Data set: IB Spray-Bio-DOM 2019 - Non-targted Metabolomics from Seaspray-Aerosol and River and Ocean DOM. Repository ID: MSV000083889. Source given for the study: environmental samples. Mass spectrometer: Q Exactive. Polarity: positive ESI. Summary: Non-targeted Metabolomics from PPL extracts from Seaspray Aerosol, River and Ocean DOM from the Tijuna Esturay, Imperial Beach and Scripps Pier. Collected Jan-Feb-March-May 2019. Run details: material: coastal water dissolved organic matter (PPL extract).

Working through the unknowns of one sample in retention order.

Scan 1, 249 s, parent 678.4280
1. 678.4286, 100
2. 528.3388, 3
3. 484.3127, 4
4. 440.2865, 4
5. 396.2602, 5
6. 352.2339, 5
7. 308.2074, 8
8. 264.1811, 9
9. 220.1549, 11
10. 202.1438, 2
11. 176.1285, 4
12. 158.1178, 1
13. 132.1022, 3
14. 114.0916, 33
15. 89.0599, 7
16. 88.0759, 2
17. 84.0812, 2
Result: Best ion formula, uncertain: C30H64NO15+.
Ranked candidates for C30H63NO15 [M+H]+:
OCCOCCOCCOCCOCCOCCOCCNCCOCCOCCOCCOCCOCCOCCOCCO (0.12)
OCCOCCOCCOCCOCCN(CCOCCOCCOCCOCCO)CCOCCOCCOCCOCCO (in silico) (0.03)
other (0.85)
Annotated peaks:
84.0812 C5H10N+
88.0759 C4H10NO+
89.0599 C4H9O2+
114.0916 C6H12NO+
132.1022 C6H14NO2+
158.1178 C8H16NO2+
176.1285 C8H18NO3+
202.1438 C10H20NO3+
220.1549 C10H22NO4+
264.1811 C12H26NO5+
308.2074 C14H30NO6+
352.2339 C16H34NO7+
396.2602 C18H38NO8+
440.2865 C20H42NO9+
484.3127 C22H46NO10+
528.3388 C24H50NO11+
678.4286 C30H64NO15+ precursor

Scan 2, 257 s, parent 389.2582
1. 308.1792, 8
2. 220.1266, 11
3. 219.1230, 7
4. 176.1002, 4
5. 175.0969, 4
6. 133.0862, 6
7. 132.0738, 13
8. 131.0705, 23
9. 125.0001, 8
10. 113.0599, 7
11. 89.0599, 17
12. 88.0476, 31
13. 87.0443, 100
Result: C16H38NO9+; most likely C16H34O9 as [M+NH4]+. No structure assigned. What was isolated is the M+1 isotope of that ion.

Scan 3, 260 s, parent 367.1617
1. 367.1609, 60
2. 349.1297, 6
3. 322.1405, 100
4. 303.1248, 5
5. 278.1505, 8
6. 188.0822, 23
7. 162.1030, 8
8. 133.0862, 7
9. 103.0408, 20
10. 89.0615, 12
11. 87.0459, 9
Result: Best ion formula, uncertain: C16H23N4O6+.
Annotated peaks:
162.1030 C9H12N3+
188.0822 C10H10N3O+
278.1505 C14H20N3O3+ loss of C2H3NO3
322.1405 C15H20N3O5+ loss of CH3NO
367.1609 C16H23N4O6+ precursor

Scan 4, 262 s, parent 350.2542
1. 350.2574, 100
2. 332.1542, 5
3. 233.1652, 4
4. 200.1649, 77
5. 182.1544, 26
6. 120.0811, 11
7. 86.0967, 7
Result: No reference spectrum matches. Candidate ion formulas, none certain: C17H36NO6+ (57% of fragment height). Under C17H36NO6+: fragment formulas: 200.1649 C11H22NO2+, 182.1544 C11H20NO+.

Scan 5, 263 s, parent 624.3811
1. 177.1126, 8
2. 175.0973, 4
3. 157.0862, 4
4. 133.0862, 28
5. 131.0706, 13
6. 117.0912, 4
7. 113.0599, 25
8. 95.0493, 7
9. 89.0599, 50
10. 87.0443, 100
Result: Best ion formula, uncertain: C26H58NO15+. This ion alone may not settle the call.
Annotated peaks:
87.0443 C4H7O2+
89.0599 C4H9O2+
95.0493 C6H7O+
113.0599 C6H9O2+
117.0912 C6H13O2+
131.0706 C6H11O3+
157.0862 C8H13O3+
175.0973 C8H15O4+
177.1126 C8H17O4+

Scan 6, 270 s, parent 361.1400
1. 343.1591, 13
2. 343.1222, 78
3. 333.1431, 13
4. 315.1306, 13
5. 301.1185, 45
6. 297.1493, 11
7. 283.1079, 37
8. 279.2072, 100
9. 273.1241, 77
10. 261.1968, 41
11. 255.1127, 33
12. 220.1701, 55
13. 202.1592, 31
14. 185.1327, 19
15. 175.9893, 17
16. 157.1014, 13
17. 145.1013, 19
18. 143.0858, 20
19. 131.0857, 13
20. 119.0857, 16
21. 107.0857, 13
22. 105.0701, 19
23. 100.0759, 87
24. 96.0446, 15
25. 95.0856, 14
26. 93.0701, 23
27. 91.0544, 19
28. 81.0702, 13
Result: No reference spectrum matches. No formula scored well. Precursor loses C2H4O2 to 301.1185. Fragments with one fitting formula: 157.1014 C12H13+, 145.1013 C11H13+, 143.0858 C11H11+, 131.0857 C10H11+, 119.0857 C9H11+, 107.0857 C8H11+, 105.0701 C8H9+, 100.0759 C5H10NO+, 96.0446 C5H6NO+, 95.0856 C7H11+, 93.0701 C7H9+, 91.0544 C7H7+, 81.0702 C6H9+.

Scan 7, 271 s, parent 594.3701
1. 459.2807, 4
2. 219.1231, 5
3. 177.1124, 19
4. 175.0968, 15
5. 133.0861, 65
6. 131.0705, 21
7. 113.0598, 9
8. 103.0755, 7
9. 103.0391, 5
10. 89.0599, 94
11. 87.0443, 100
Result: C25H56NO14+; most likely C25H52O14 as [M+NH4]+. No structure assigned.
Annotated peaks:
87.0443 C4H7O2+
89.0599 C4H9O2+
103.0391 C4H7O3+
103.0755 C5H11O2+
113.0598 C6H9O2+
131.0705 C6H11O3+
175.0968 C8H15O4+
177.1124 C8H17O4+
219.1231 C10H19O5+
459.2807 C20H43O11+

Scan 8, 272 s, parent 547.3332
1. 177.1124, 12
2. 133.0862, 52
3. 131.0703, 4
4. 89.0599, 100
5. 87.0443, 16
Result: Likely dodecaethylene glycol, OCCOCCOCCOCCOCCOCCOCCOCCOCCOCCOCCOCCO (C24H50O13, [M+H]+). Class: Organooxygen compounds.
Ranked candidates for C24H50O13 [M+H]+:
dodecaethylene glycol, OCCOCCOCCOCCOCCOCCOCCOCCOCCOCCOCCOCCO (0.84)
other (0.16)
Annotated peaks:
87.0443 C4H7O2+
89.0599 C4H9O2+ from *CCOCCO
131.0703 C6H11O3+
177.1124 C8H17O4+ from *CCOCCOCCOCCO

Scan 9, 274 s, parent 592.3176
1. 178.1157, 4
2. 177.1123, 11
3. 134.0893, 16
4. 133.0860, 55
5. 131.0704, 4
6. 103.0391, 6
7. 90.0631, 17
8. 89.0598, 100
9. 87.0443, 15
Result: Best ion formula, uncertain: C24H50NO15+.
Annotated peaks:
87.0443 C4H7O2+
89.0598 C4H9O2+
103.0391 C4H7O3+
131.0704 C6H11O3+
177.1123 C8H17O4+

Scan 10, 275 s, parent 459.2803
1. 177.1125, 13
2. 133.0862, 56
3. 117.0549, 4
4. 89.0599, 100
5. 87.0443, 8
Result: Likely decaethylene glycol, OCCOCCOCCOCCOCCOCCOCCOCCOCCOCCO (C20H42O11, [M+H]+).
Ranked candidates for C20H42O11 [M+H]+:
decaethylene glycol, OCCOCCOCCOCCOCCOCCOCCOCCOCCOCCO (0.79)
other (0.21)
Annotated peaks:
87.0443 C4H7O2+
89.0599 C4H9O2+ from *CCOCCO
117.0549 C5H9O3+
177.1125 C8H17O4+ from *CCOCCOCCOCCO

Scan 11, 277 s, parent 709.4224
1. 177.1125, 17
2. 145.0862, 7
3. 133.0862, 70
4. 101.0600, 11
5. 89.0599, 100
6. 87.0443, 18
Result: Best ion formula, uncertain: C31H65O17+. This ion alone may not settle the call.
Annotated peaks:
87.0443 C4H7O2+
89.0599 C4H9O2+
101.0600 C5H9O2+
145.0862 C7H13O3+
177.1125 C8H17O4+

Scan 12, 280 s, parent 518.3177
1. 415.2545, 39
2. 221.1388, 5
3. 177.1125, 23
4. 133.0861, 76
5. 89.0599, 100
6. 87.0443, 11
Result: C22H48NO12+; most likely C22H44O12 as [M+NH4]+. No structure assigned.
Ranked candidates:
COC(=O)CCOCCOCCOCCOCCOCCOCCOCCOCCOCCO as [M+NH4]+ (0.23)
NOCCOCCOCCOCCOCCOCCOCCOCCOCCOCCOCCO as [M+H]+ (0.22)
other (0.55)
Annotated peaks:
87.0443 C4H7O2+
89.0599 C4H9O2+
177.1125 C8H17O4+
221.1388 C10H21O5+
415.2545 C18H39O10+

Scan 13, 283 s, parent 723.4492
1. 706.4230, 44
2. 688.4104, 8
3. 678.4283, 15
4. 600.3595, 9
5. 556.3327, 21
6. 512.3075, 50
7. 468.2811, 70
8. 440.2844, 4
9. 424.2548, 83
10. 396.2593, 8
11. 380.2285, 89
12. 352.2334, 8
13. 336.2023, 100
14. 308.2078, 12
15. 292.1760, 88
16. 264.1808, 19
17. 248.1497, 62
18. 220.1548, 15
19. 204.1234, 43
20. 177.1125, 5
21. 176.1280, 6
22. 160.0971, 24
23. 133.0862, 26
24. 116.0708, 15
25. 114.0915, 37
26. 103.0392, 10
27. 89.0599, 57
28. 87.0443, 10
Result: Best ion formula, uncertain: C31H67N2O16+. This ion alone may not settle the call.
Annotated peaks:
87.0443 C4H7O2+
89.0599 C4H9O2+
103.0392 C4H7O3+
114.0915 C6H12NO+
116.0708 C5H10NO2+
160.0971 C7H14NO3+
176.1280 C8H18NO3+
177.1125 C8H17O4+
204.1234 C9H18NO4+
220.1548 C10H22NO4+
248.1497 C11H22NO5+
264.1808 C12H26NO5+
292.1760 C13H26NO6+
308.2078 C14H30NO6+
336.2023 C15H30NO7+
352.2334 C16H34NO7+
380.2285 C17H34NO8+
396.2593 C18H38NO8+
678.4283 C30H64NO15+ loss of CH3NO
706.4230 C31H64NO16+ loss of NH3

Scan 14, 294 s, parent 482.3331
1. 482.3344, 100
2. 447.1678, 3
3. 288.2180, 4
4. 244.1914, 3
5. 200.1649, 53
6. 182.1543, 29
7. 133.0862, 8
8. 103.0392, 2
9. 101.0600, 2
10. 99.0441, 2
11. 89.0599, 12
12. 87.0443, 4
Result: C23H48NO9+; most likely C23H47NO9 as [M+H]+. No structure assigned.
Ranked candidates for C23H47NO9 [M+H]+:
O=C(CCCCCCCCO)NCCOCCOCCOCCOCCOCCOCCO (in silico) (0.14)
O=C(O)CCCCCCCCNCCOCCOCCOCCOCCOCCOCCO (in silico) (0.03)
other (0.83)
Annotated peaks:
87.0443 C4H7O2+
89.0599 C4H9O2+
99.0441 C5H7O2+
101.0600 C5H9O2+
103.0392 C4H7O3+
182.1543 C11H20NO+
200.1649 C11H22NO2+
244.1914 C13H26NO3+
288.2180 C15H30NO4+
482.3344 C23H48NO9+ precursor

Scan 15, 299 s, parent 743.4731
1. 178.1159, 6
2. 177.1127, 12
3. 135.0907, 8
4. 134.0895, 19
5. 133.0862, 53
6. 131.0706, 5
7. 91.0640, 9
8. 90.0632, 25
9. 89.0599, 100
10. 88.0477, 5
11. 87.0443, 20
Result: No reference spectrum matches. No formula scored well. Fragments with one fitting formula: 89.0599 C4H9O2+, 87.0443 C4H7O2+.

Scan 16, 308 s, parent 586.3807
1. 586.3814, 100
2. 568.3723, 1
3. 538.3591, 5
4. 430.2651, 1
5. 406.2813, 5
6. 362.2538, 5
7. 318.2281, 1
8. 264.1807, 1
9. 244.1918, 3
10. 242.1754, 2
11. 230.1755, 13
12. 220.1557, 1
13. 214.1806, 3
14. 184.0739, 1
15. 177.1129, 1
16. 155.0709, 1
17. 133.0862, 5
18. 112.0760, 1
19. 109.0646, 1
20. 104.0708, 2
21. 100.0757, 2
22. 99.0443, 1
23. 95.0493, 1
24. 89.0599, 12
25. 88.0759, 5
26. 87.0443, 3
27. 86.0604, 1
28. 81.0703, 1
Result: Best ion formula, uncertain: C27H56NO12+.
Ranked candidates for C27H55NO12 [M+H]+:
CC(C)(C)OC(=O)CCOCCOCCOCCOCCOCCOCCOCCOCCOCCOCCN (0.38)
CC(C)(C)C(COCCOCCOCCOCCOCCOCCOCCOCCOCCOCCN)C(=O)O (0.06)
other (0.56)
Annotated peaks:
81.0703 C6H9+
86.0604 C4H8NO+
87.0443 C4H7O2+
88.0759 C4H10NO+
89.0599 C4H9O2+
95.0493 C6H7O+
99.0443 C5H7O2+
100.0757 C5H10NO+
104.0708 C4H10NO2+
109.0646 C7H9O+
112.0760 C6H10NO+
155.0709 C8H11O3+
177.1129 C8H17O4+
214.1806 C12H24NO2+
220.1557 C10H22NO4+
230.1755 C12H24NO3+
242.1754 C13H24NO3+
244.1918 C13H26NO3+
264.1807 C12H26NO5+
318.2281 C16H32NO5+
362.2538 C18H36NO6+
406.2813 C20H40NO7+
430.2651 C18H40NO10+
538.3591 C26H52NO10+ loss of CH4O2
586.3814 C27H56NO12+ precursor

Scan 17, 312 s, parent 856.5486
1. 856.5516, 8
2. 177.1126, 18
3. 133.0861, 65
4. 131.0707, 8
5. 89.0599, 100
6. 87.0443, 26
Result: Best ion formula, uncertain: C38H82NO19+.
Ranked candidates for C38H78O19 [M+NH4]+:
CCC(CO)(COCCOCCOCCOCCOCCOCCOCCOCCO)COCCOCCOCCOCCOCCOCCOCCOCCO (in silico) (0.08)
OCCOCCOCCOCCOCCOCCOCCOCCOCCCCOCCOCCOCCOCCOCCOCCOCCOCCOCCO (0.04)
other (0.88)
Annotated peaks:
87.0443 C4H7O2+
89.0599 C4H9O2+
131.0707 C6H11O3+
177.1126 C8H17O4+
856.5516 C38H82NO19+ precursor

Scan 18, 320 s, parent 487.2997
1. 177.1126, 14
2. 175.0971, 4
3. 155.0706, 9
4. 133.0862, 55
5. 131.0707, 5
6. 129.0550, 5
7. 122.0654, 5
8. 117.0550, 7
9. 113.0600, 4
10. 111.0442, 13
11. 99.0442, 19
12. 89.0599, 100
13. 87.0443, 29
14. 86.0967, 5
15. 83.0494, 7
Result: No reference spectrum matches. No formula scored well. Fragments with one fitting formula: 155.0706 C8H11O3+, 117.0550 C5H9O3+, 111.0442 C6H7O2+, 99.0442 C5H7O2+, 89.0599 C4H9O2+, 87.0443 C4H7O2+, 83.0494 C5H7O+.

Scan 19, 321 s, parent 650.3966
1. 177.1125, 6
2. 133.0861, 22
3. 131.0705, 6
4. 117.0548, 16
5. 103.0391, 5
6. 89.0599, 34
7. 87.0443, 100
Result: Likely CC(=O)OCCOCCOCCOCCOCCOCCOCCOCCOCCOCCOCCOCCOCCO (C28H56O15, [M+NH4]+).
Ranked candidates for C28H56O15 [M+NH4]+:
CC(=O)OCCOCCOCCOCCOCCOCCOCCOCCOCCOCCOCCOCCOCCO (0.74)
other (0.26)
Annotated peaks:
87.0443 C4H7O2+
89.0599 C4H9O2+
103.0391 C4H7O3+
117.0548 C5H9O3+
131.0705 C6H11O3+
177.1125 C8H17O4+
